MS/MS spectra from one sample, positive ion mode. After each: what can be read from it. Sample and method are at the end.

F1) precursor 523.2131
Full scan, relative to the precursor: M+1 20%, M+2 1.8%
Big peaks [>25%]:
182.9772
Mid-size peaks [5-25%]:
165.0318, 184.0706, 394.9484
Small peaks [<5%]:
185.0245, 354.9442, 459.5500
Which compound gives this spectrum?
Candidate ion formulas, none certain: C24H36NaO11+, score 0.09. Observed at 18.9 min. Energy setting: 35.

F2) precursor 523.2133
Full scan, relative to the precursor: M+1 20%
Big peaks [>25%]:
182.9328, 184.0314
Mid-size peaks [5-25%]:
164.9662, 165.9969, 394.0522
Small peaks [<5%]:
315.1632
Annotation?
Candidate ion formulas, none certain: C19H40O14P+, score 0.12. Observed at 18.0 min. Energy setting: 35.

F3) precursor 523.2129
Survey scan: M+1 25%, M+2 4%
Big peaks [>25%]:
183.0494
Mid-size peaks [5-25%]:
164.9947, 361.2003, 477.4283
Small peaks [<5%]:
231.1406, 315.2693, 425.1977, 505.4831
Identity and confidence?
Candidate ion formulas, none certain: C24H36NaO11+, score 0.10. Observed at 20.1 min. Energy setting: 35.

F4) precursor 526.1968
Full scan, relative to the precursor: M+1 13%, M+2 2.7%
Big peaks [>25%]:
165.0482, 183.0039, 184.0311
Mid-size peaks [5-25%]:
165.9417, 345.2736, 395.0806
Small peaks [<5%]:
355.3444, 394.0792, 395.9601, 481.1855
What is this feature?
Candidate ion formulas, none certain: C28H33FN3O2S2+, score 0.29. Observed at 17.9 min. Energy setting: 35.

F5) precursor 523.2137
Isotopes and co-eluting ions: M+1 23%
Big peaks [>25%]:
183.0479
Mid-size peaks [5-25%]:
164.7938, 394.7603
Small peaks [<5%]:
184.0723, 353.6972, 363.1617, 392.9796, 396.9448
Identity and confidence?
Candidate ion formulas, none certain: C30H35O6S+, score 0.09. Observed at 19.8 min. Energy setting: 35.

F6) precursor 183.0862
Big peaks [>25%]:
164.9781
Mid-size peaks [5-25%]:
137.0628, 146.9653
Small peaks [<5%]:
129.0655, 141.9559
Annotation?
Ion formula probably C6H15O6+. This scan alone may not settle the call. Much of the strong signal is not assigned to this ion. The spectrum may be mixed. Observed at 18.7 min. Energy setting: 35.

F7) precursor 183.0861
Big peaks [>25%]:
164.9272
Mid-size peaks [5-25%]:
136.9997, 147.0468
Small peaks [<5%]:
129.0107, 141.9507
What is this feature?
Ion formula probably C6H15O6+. This scan alone may not settle the call. Much of the strong signal is not assigned to this ion. The spectrum may be mixed. Observed at 18.8 min. Energy setting: 35.

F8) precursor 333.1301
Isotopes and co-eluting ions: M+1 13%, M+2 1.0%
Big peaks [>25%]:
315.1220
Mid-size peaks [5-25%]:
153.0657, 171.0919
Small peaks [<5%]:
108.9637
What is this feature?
No confident match or formula. Observed at 20.3 min. Energy setting: 35.

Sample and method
Listed for the study as a whole: Petroselinum crispum, blank sample
Mass spectrometer: LTQ-FT (Thermo Fisher Scientific)
Run details: organism: Petroselinum crispum; tissue: root; cultivar: Paramount; treatment: cultivation shelf grown, 15N labeled
Title: LC-MS analysis of parsley
Repository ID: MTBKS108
